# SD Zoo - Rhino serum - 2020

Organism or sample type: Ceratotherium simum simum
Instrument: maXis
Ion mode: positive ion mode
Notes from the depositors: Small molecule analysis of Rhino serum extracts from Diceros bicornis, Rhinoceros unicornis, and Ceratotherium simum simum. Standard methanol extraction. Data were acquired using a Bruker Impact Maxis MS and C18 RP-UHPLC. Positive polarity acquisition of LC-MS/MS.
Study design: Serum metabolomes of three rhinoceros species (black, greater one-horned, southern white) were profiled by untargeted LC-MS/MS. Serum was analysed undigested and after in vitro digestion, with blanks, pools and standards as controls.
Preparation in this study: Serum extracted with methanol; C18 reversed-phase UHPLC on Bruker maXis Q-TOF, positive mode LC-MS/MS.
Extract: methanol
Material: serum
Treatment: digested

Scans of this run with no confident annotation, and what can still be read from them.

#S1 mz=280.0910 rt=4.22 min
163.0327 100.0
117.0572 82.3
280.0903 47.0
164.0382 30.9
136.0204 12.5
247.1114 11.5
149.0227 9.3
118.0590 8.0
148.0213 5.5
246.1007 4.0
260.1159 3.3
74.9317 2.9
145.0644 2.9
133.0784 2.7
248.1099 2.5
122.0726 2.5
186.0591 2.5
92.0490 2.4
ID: Tentative formulas, best first: C10H13F3N3O3+ (score 0.14, explains 78%).

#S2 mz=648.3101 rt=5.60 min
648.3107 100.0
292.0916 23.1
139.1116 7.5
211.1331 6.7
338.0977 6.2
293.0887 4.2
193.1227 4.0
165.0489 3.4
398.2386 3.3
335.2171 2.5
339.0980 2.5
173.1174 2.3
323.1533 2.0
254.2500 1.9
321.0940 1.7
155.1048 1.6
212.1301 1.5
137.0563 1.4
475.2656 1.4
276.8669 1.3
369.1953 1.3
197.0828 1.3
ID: By mass alone: 173.1174 C9H17O3+, 139.1116 C9H15O+.

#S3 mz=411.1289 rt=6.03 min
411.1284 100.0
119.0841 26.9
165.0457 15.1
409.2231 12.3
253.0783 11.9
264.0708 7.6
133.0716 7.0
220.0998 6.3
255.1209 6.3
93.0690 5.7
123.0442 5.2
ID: By mass alone: 123.0442 C7H7O2+, 93.0690 C7H9+.

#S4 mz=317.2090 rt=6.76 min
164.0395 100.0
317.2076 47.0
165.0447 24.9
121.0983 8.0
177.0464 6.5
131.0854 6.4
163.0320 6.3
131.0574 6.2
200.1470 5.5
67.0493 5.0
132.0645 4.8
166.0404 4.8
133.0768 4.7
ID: Ion formula probably C18H30NaO3+. This scan alone may not settle the call. Much of the strong signal is not assigned to this ion.

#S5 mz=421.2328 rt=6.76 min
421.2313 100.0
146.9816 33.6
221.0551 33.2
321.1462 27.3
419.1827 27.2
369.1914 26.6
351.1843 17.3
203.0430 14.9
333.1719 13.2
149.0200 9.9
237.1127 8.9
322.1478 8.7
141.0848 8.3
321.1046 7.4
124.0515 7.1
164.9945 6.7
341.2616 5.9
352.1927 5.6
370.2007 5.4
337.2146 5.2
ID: [M+Na]+ of C18H39O7P: Tri(butoxyethyl)phosphate, CCCCOCCOP(=O)(OCCOCCCC)OCCOCCCC, or an isomer much like it.

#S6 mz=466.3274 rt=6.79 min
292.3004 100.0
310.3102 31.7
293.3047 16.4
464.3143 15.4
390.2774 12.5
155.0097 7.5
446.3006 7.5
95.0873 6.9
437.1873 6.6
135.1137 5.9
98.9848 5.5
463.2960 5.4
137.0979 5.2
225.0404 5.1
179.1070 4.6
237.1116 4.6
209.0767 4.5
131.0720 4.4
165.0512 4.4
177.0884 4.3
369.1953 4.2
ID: Probably LPE O-18:1, C23H48NO6P, as [M+H]+.
Fragment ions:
  390.2774: C20H41NO4P+ (C3H8O2 lost)
  310.3102: C20H40NO+ (C3H9O5P lost)
  292.3004: C20H38N+ (C3H11O6P lost)
  179.1070: C11H15O2+
  155.0097: C3H8O5P+
  98.9848: H4O4P+

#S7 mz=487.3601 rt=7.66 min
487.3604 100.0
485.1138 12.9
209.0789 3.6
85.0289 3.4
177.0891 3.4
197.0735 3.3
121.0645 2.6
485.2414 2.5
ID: By mass alone: 121.0645 C8H9O+, 85.0289 C4H5O2+.

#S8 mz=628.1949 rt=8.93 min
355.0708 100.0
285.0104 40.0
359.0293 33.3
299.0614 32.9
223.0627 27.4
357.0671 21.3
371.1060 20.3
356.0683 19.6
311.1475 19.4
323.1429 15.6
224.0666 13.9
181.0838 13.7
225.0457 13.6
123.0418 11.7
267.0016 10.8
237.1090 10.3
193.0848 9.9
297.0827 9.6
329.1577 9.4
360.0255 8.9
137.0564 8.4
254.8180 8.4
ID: Reads as siloxane background ion.

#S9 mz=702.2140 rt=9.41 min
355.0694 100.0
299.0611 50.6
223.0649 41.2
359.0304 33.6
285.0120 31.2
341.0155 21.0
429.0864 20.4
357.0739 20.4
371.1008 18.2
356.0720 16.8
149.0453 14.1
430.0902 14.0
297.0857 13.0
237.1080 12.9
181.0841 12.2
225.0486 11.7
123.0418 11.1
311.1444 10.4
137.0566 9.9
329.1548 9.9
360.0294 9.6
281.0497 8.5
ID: Reads as siloxane background ion.
